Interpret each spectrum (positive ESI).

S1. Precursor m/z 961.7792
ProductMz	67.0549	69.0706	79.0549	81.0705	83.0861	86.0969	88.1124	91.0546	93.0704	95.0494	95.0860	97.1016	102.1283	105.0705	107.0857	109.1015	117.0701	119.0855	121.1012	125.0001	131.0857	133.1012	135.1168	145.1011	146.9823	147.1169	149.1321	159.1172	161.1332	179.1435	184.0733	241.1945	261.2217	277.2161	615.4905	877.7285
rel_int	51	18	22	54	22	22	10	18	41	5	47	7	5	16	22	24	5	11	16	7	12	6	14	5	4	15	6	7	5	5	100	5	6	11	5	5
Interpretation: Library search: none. Formula: undetermined. Low-mass fragments fit 159.1172 C12H15+, 147.1169 C11H15+, 135.1168 C10H15+, 133.1012 C10H13+, 131.0857 C10H11+, 121.1012 C9H13+, 119.0855 C9H11+, 117.0701 C9H9+, 109.1015 C8H13+, 107.0857 C8H11+, 105.0705 C8H9+, 102.1283 C6H16N+, 97.1016 C7H13+, 95.0860 C7H11+, 93.0704 C7H9+, 91.0546 C7H7+, 88.1124 C5H14N+, 86.0969 C5H12N+, 83.0861 C6H11+, 81.0705 C6H9+, 79.0549 C6H7+, 69.0706 C5H9+, 67.0549 C5H7+. RT 629 s.

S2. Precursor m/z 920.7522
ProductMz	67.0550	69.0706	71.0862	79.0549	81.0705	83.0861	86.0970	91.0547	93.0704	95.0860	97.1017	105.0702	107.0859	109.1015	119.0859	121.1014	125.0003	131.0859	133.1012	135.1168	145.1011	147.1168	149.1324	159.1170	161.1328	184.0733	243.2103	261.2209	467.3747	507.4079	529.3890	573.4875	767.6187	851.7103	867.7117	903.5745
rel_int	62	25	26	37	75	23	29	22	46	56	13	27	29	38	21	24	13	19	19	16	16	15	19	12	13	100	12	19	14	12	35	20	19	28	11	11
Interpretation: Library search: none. Formula: undetermined. Low-mass fragments fit 161.1328 C12H17+, 159.1170 C12H15+, 149.1324 C11H17+, 147.1168 C11H15+, 145.1011 C11H13+, 135.1168 C10H15+, 133.1012 C10H13+, 131.0859 C10H11+, 121.1014 C9H13+, 119.0859 C9H11+, 109.1015 C8H13+, 107.0859 C8H11+, 105.0702 C8H9+, 97.1017 C7H13+, 95.0860 C7H11+, 93.0704 C7H9+, 91.0547 C7H7+, 86.0970 C5H12N+, 83.0861 C6H11+, 81.0705 C6H9+, 79.0549 C6H7+, 71.0862 C5H11+, 69.0706 C5H9+, 67.0550 C5H7+. RT 629 s.

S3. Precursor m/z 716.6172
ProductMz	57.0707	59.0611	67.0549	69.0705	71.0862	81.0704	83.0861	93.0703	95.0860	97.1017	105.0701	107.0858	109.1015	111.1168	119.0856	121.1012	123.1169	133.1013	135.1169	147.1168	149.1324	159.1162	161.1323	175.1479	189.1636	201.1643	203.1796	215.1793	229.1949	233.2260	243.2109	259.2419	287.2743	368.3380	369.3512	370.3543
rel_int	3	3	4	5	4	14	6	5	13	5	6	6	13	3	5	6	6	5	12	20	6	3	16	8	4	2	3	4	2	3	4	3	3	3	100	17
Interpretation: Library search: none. Tentative formulas, best first: C45H82NO5+ (94% of fragment height). If right, neutral C45H78O5, [M+NH4]+. Assuming C45H82NO5+: fragment formulas: 369.3512 C27H45+, 215.1793 C16H23+, 189.1636 C14H21+, 175.1479 C13H19+, 161.1323 C12H17+, 149.1324 C11H17+, 147.1168 C11H15+, 135.1169 C10H15+, 133.1013 C10H13+, 123.1169 C9H15+, 121.1012 C9H13+, 119.0856 C9H11+, 109.1015 C8H13+, 107.0858 C8H11+, 105.0701 C8H9+, 97.1017 C7H13+, 95.0860 C7H11+, 93.0703 C7H9+, 83.0861 C6H11+, 81.0704 C6H9+, 71.0862 C5H11+, 69.0705 C5H9+, 67.0549 C5H7+. RT 628 s.

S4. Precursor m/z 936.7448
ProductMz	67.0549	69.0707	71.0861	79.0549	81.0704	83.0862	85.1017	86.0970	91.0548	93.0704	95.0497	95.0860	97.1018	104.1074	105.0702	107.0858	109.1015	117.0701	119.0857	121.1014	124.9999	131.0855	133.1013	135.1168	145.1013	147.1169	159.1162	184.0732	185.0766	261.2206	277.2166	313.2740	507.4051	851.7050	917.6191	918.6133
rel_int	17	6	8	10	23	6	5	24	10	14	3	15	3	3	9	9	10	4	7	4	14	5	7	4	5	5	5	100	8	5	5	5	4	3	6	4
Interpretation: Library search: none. Formula: undetermined. Low-mass fragments fit 133.1013 C10H13+, 131.0855 C10H11+, 119.0857 C9H11+, 109.1015 C8H13+, 107.0858 C8H11+, 105.0702 C8H9+, 95.0860 C7H11+, 93.0704 C7H9+, 91.0548 C7H7+, 86.0970 C5H12N+, 83.0862 C6H11+, 81.0704 C6H9+, 79.0549 C6H7+, 71.0861 C5H11+, 69.0707 C5H9+, 67.0549 C5H7+. RT 624 s.

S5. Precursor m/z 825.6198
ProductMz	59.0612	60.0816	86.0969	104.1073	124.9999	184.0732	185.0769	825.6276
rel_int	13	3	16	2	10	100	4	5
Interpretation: Ion formula probably C47H87NO8P+. RT 627 s.

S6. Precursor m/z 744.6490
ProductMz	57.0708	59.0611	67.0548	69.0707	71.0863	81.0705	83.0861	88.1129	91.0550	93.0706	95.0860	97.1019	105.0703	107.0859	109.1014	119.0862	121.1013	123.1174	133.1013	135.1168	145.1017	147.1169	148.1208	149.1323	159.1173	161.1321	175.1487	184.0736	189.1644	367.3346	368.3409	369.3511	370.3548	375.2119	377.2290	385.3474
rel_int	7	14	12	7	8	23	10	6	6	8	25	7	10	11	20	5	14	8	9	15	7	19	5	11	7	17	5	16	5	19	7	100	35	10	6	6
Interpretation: Tentatively the lipid CE 20:1;O3 (C47H82O5, [M+NH4]+). (p = 0.59). RT 632 s.
Peak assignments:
  57.0708 C4H9+
  67.0548 C5H7+
  69.0707 C5H9+
  71.0863 C5H11+
  81.0705 C6H9+
  83.0861 C6H11+
  91.0550 C7H7+
  93.0706 C7H9+
  95.0860 C7H11+
  97.1019 C7H13+
  105.0703 C8H9+
  107.0859 C8H11+
  109.1014 C8H13+
  119.0862 C9H11+
  121.1013 C9H13+
  123.1174 C9H15+
  133.1013 C10H13+
  135.1168 C10H15+
  145.1017 C11H13+
  147.1169 C11H15+
  149.1323 C11H17+
  159.1173 C12H15+
  161.1321 C12H17+
  175.1487 C13H19+
  189.1644 C14H21+
  367.3346 C27H43+
  369.3511 C27H45+
  385.3474 C27H45O+

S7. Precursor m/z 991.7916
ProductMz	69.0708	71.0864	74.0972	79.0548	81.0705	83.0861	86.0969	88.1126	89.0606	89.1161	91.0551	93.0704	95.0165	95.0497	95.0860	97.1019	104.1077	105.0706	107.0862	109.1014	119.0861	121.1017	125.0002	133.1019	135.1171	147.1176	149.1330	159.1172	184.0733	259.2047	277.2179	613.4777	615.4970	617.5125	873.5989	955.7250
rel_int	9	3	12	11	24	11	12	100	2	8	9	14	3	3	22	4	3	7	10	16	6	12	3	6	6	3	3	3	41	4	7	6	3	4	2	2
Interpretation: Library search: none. Formula: undetermined. Low-mass fragments fit 135.1171 C10H15+, 133.1019 C10H13+, 121.1017 C9H13+, 119.0861 C9H11+, 109.1014 C8H13+, 107.0862 C8H11+, 105.0706 C8H9+, 95.0860 C7H11+, 93.0704 C7H9+, 91.0551 C7H7+, 88.1126 C5H14N+, 86.0969 C5H12N+, 83.0861 C6H11+, 81.0705 C6H9+, 79.0548 C6H7+, 74.0972 C4H12N+, 69.0708 C5H9+. RT 632 s.

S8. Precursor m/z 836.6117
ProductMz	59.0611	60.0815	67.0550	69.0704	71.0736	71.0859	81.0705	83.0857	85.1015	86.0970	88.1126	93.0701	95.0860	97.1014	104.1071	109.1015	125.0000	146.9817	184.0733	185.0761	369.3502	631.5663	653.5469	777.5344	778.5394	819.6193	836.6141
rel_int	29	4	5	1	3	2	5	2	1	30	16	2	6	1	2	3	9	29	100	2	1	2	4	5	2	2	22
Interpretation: Ion formula probably C46H88NNaO8P+. Likely class: Glycerophospholipids. A better scan would help confirm this. (p = 0.85). RT 630 s.
Peak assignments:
  60.0815 C3H10N+
  67.0550 C5H7+
  81.0705 C6H9+
  86.0970 C5H12N+
  88.1126 C5H14N+
  95.0860 C7H11+
  146.9817 C2H5NaO4P+
  836.6141 C46H88NNaO8P+ precursor

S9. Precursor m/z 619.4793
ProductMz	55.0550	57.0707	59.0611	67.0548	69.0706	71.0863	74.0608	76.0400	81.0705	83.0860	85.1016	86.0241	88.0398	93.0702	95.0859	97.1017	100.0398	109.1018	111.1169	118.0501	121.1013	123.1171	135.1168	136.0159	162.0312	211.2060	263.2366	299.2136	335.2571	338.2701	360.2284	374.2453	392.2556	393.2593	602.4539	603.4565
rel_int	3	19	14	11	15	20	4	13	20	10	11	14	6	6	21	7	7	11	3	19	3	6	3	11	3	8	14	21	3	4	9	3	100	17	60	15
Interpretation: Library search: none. Tentative formulas, best first: C35H63N4O5+ (91% of fragment height). Assuming C35H63N4O5+: assigned ions: 602.4539 C35H60N3O5+, 392.2556 C21H34N3O4+, 360.2284 C20H30N3O3+, 299.2136 C19H27N2O+, 263.2366 C18H31O+, 211.2060 C14H27O+, 123.1171 C9H15+, 118.0501 C4H8NO3+, 109.1018 C8H13+, 100.0398 C4H6NO2+, 97.1017 C7H13+, 95.0859 C7H11+, 93.0702 C7H9+, 88.0398 C3H6NO2+, 86.0241 C3H4NO2+, 85.1016 C6H13+, 83.0860 C6H11+, 81.0705 C6H9+, 76.0400 C2H6NO2+, 71.0863 C5H11+, 69.0706 C5H9+, 67.0548 C5H7+, 59.0611 C2H7N2+, 57.0707 C4H9+. Precursor loses NH3 to 602.4539. RT 623 s.

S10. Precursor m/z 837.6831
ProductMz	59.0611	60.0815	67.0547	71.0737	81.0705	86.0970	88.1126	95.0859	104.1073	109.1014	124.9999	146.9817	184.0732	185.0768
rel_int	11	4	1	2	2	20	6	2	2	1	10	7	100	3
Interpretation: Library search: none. Formula: undetermined. Low-mass fragments fit 88.1126 C5H14N+, 86.0970 C5H12N+, 59.0611 C2H7N2+. RT 632 s.

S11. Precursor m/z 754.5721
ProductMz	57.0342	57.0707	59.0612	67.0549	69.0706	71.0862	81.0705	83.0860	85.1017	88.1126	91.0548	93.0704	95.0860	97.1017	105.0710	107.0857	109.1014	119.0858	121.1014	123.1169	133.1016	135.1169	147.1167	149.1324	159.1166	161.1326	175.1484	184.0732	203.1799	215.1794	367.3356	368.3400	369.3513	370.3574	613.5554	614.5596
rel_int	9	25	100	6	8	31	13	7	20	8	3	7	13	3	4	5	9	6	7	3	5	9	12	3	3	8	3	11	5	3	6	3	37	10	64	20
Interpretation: Ion formula probably C43H81NO7P+. (p = 0.80). RT 624 s.
Peak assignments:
  57.0342 C3H5O+
  57.0707 C4H9+
  67.0549 C5H7+
  69.0706 C5H9+
  71.0862 C5H11+
  81.0705 C6H9+
  83.0860 C6H11+
  85.1017 C6H13+
  88.1126 C5H14N+
  93.0704 C7H9+
  95.0860 C7H11+
  107.0857 C8H11+
  109.1014 C8H13+
  119.0858 C9H11+
  121.1014 C9H13+
  133.1016 C10H13+
  135.1169 C10H15+
  147.1167 C11H15+
  161.1326 C12H17+
  203.1799 C15H23+
  367.3356 C27H43+
  369.3513 C27H45+
  613.5554 C41H73O3+

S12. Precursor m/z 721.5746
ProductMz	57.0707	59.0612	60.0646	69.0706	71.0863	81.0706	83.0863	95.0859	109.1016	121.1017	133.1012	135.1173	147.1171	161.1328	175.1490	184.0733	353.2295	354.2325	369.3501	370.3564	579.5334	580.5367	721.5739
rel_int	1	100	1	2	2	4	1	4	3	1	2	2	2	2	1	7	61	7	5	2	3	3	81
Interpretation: Ion formula probably C47H77O5+. Another ion of the same compound would help confirm this. RT 630 s.

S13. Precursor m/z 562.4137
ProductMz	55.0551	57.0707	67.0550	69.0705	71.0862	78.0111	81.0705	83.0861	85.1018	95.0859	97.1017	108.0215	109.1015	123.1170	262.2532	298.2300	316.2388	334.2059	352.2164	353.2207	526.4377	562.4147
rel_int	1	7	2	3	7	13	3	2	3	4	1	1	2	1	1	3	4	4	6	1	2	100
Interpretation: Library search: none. Formula: undetermined. Precursor loses HCl to 526.4377. Low-mass fragments fit 109.1015 C8H13+, 97.1017 C7H13+, 95.0859 C7H11+, 85.1018 C6H13+, 83.0861 C6H11+, 81.0705 C6H9+, 71.0862 C5H11+, 69.0705 C5H9+, 67.0550 C5H7+, 57.0707 C4H9+, 55.0551 C4H7+. RT 622 s.

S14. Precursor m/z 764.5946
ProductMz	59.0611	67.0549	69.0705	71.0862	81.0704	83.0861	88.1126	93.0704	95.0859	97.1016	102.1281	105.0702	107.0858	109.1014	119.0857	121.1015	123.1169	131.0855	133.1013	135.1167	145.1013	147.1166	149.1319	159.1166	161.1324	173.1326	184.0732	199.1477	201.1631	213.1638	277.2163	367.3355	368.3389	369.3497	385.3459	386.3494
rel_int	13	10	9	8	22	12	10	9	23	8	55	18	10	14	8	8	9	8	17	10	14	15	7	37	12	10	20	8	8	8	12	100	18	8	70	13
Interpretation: Ion formula probably C47H83KNO4+. Another ion of the same compound would help confirm this. (p = 0.66). RT 631 s.
Peak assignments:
  67.0549 C5H7+
  69.0705 C5H9+
  71.0862 C5H11+
  81.0704 C6H9+
  83.0861 C6H11+
  88.1126 C5H14N+
  93.0704 C7H9+
  95.0859 C7H11+
  97.1016 C7H13+
  102.1281 C6H16N+
  105.0702 C8H9+
  107.0858 C8H11+
  109.1014 C8H13+
  119.0857 C9H11+
  121.1015 C9H13+
  123.1169 C9H15+
  131.0855 C10H11+
  133.1013 C10H13+
  135.1167 C10H15+
  145.1013 C11H13+
  147.1166 C11H15+
  149.1319 C11H17+
  159.1166 C12H15+
  161.1324 C12H17+
  173.1326 C13H17+
  199.1477 C15H19+
  201.1631 C15H21+
  213.1638 C16H21+
  277.2163 C18H29O2+
  367.3355 C27H43+
  385.3459 C27H45O+

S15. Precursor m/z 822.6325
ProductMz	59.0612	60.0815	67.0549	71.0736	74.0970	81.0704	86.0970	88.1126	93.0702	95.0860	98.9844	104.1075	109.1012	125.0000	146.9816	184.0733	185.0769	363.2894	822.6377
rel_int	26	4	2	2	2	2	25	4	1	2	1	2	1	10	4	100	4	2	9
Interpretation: Probably PC O-40:5, C48H88NO7P, as [M+H]+. (p = 0.87). RT 627 s.
Peak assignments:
  86.0970 C5H12N+
  125.0000 C2H6O4P+
  822.6377 C48H89NO7P+ precursor

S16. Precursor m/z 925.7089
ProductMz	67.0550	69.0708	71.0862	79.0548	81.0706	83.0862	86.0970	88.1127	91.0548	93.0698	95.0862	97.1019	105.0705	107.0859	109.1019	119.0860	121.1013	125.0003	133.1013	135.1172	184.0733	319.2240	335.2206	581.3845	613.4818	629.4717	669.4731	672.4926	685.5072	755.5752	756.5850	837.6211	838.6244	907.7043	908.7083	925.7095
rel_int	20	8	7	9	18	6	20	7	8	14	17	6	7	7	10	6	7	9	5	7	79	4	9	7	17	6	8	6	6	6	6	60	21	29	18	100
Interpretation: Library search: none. Formula: undetermined. Precursor loses H2O to 907.7043. Low-mass fragments fit 135.1172 C10H15+, 133.1013 C10H13+, 121.1013 C9H13+, 119.0860 C9H11+, 109.1019 C8H13+, 107.0859 C8H11+, 105.0705 C8H9+, 97.1019 C7H13+, 95.0862 C7H11+, 93.0698 C7H9+, 91.0548 C7H7+, 88.1127 C5H14N+, 86.0970 C5H12N+, 83.0862 C6H11+, 81.0706 C6H9+, 79.0548 C6H7+, 71.0862 C5H11+, 69.0708 C5H9+, 67.0550 C5H7+. RT 630 s.

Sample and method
Sample origin: Homo sapiens
Extract: chloroform/methanol (2:1)
Material: plasma
Study: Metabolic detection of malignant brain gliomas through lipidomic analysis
Tags: Malignant brain gliomas, Lipidomics
